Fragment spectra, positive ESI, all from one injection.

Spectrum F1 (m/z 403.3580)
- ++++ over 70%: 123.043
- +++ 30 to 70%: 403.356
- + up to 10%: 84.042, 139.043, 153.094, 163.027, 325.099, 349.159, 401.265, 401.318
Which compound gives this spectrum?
Tentative composition C27H47O2+. A better scan would help confirm this. Much of the strong signal is not assigned to this ion. Eluted at 731 s.

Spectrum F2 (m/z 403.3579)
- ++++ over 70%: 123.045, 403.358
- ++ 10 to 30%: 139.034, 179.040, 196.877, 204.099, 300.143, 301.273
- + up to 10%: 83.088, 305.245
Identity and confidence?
Tentative composition C27H47O2+. A better scan would help confirm this. Confidence 0.80. Eluted at 732 s.
Structure candidates for C27H46O2 [M+H]+, most likely first: icosyl benzoate, CCCCCCCCCCCCCCCCCCCCOC(=O)c1ccccc1: 10% | icosan-9-yl benzoate, CCCCCCCCCCCC(CCCCCCCC)OC(=O)c1ccccc1: 5% | 2-octyldodecyl benzoate, CCCCCCCCCCC(CCCCCCCC)COC(=O)c1ccccc1: 4% | none of these: 81%

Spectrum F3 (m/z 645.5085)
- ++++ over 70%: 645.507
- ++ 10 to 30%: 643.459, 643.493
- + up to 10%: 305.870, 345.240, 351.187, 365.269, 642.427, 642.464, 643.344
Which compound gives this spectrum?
Tentative composition C40H69O6+. Eluted at 737 s.

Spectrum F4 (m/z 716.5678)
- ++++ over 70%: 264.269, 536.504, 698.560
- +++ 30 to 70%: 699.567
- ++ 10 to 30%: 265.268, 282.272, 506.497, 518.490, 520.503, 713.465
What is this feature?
Neutral losses: C6H12O6 to 536.504. Assigned ions: 536.504 C34H66NO3+, 264.269 C18H34N+. Probably HexCer 34:1;O3, C40H77NO9, as [M+H]+. Eluted at 739 s.

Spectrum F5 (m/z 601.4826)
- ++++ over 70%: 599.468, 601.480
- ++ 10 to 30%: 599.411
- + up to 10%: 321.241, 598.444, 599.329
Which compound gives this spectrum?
Tentative composition C38H65O5+. Eluted at 741 s.

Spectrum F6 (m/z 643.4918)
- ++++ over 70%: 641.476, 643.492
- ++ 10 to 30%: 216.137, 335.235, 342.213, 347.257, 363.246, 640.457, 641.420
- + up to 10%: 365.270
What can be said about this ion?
Tentative composition C38H68NaO6+. A better scan would help confirm this. Eluted at 744 s.

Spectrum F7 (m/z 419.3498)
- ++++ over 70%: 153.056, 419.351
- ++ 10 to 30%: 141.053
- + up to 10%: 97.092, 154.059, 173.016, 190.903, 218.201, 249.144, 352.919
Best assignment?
Tentative composition C27H47O3+. A better scan would help confirm this. Eluted at 745 s.

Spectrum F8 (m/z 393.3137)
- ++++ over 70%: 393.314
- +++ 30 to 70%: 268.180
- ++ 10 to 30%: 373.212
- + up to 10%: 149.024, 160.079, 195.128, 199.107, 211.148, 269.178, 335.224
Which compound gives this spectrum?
Tentative composition C28H41O+. A better scan would help confirm this. Eluted at 746 s.

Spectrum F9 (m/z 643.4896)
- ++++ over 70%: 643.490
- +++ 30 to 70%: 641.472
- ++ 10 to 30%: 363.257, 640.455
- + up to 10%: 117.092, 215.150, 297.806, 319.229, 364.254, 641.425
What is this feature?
Tentative composition C38H68NaO6+. A better scan would help confirm this. Eluted at 746 s.

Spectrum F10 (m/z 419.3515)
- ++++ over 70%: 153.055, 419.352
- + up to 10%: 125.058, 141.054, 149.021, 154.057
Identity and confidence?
Tentative composition C27H47O3+. A better scan would help confirm this. Confidence 0.80. Eluted at 747 s.

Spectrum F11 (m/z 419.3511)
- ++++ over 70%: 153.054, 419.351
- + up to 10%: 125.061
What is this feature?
Likely formula C27H46O3 ([M+H]+, ion C27H47O3+). Likely class: Prenol lipids. Confidence 0.74. Eluted at 748 s.

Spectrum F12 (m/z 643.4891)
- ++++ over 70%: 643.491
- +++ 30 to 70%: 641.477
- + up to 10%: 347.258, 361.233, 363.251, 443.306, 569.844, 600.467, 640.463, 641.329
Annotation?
Tentative composition C38H68NaO6+. A better scan would help confirm this. Eluted at 749 s.

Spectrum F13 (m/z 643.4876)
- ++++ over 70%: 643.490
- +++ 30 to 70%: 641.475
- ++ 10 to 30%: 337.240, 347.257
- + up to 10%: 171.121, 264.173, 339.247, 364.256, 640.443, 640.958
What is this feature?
Tentative composition C38H68NaO6+. A better scan would help confirm this. Eluted at 752 s.

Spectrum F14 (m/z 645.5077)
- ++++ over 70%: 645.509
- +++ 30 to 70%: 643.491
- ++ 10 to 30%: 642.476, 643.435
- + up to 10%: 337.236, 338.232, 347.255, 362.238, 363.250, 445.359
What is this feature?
Tentative composition C40H69O6+. Eluted at 753 s.

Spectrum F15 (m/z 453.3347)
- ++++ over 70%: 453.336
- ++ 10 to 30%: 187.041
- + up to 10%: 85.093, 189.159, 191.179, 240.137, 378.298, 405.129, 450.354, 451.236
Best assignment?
Tentative composition C30H45O3+. A better scan would help confirm this. Eluted at 754 s.

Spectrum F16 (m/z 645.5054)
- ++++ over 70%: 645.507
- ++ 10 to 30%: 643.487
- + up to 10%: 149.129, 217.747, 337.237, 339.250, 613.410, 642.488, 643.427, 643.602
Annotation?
Tentative composition C40H69O6+. A better scan would help confirm this. Eluted at 755 s.

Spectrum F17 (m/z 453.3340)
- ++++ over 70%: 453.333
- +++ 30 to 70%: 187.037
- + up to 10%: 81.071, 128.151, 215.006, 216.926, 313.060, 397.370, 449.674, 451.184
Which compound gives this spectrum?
Tentative composition C30H45O3+. A better scan would help confirm this. Eluted at 755 s.

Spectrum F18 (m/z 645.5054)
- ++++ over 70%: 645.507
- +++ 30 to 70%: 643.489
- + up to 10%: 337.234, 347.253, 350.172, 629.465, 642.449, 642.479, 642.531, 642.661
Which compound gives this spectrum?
Tentative composition C40H69O6+. A better scan would help confirm this. Eluted at 757 s.

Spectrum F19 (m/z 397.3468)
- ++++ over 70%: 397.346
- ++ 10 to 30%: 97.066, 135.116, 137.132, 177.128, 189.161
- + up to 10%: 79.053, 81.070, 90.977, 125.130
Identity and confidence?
Tentative composition C28H45O+. A better scan would help confirm this. Eluted at 757 s.

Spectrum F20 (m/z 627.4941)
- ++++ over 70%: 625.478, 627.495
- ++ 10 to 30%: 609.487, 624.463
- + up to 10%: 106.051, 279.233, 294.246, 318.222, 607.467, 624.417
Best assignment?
Ion formula C35H67N2O7+; adduct and structure open. A better scan would help confirm this. Eluted at 757 s.

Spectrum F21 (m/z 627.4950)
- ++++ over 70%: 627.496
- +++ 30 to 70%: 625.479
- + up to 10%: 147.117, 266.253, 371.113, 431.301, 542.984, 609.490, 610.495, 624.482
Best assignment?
Tentative composition C40H67O5+. A better scan would help confirm this. Eluted at 758 s.

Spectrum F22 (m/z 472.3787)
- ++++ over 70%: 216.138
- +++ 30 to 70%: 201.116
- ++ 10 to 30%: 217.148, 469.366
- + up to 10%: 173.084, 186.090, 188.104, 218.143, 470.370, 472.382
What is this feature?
Tentative composition C30H50NO3+. A better scan would help confirm this. Confidence 0.86. Eluted at 764 s.

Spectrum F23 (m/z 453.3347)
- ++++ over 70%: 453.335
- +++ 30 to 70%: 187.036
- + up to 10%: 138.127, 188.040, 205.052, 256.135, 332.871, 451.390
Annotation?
Tentative composition C30H45O3+. A better scan would help confirm this. Eluted at 766 s.

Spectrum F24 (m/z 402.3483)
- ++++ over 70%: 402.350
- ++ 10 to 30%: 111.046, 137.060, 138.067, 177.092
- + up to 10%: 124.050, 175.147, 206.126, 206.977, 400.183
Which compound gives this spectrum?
Fragments with one fitting formula: 138.067 C6H8N3O+, 137.060 C8H9O2+. Eluted at 769 s.

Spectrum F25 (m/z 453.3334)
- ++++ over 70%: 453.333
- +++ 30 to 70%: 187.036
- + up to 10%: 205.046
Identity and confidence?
Tentative formulas, best first: C23H50O6P+ (40% of fragment height). If right, neutral C23H49O6P, [M+H]+. Eluted at 772 s.

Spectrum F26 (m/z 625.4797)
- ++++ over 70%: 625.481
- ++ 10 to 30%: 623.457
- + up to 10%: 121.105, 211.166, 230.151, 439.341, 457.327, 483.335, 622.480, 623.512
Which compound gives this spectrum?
Tentative composition C38H66NaO5+. This ion alone may not settle the call. Eluted at 773 s.

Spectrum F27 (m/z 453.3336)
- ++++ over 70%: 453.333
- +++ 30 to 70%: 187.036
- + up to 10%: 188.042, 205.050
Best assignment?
Tentative formulas, best first: C23H50O6P+ (39% of fragment height). Eluted at 774 s.

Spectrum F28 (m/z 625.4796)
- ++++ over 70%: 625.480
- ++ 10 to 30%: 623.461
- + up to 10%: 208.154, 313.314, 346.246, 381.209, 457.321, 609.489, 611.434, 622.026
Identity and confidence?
Tentative composition C38H66NaO5+. This ion alone may not settle the call. Eluted at 774 s.

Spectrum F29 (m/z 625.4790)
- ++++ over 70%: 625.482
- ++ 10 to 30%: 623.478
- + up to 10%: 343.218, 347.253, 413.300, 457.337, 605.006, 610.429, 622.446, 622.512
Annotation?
Tentative composition C38H66NaO5+. This ion alone may not settle the call. Eluted at 775 s.

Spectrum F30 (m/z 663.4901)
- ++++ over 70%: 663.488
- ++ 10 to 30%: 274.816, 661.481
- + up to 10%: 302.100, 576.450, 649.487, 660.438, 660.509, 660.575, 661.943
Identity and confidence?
Tentative composition C36H68N2NaO7+. This ion alone may not settle the call. Eluted at 778 s.

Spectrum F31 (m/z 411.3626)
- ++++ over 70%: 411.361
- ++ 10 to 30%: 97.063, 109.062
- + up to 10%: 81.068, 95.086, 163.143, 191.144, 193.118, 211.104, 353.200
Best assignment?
Tentative composition C29H47O+. A better scan would help confirm this. Eluted at 781 s.

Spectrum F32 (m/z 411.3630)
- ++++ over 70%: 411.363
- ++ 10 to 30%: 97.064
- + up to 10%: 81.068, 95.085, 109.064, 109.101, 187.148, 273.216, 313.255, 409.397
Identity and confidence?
Tentative composition C29H47O+. A better scan would help confirm this. Eluted at 782 s.

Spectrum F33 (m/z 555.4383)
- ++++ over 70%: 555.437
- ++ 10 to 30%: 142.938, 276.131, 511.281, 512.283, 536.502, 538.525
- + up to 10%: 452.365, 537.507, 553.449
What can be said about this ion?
No annotation. Eluted at 784 s.

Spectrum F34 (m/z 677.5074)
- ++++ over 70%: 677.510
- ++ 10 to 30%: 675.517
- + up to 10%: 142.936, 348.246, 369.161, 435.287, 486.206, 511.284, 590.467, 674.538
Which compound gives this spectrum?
Ion formula C37H70N2NaO7+; adduct and structure open. This ion alone may not settle the call. Eluted at 785 s.

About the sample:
Organism or sample type: Mus musculus
MS platform: maXis
Preparation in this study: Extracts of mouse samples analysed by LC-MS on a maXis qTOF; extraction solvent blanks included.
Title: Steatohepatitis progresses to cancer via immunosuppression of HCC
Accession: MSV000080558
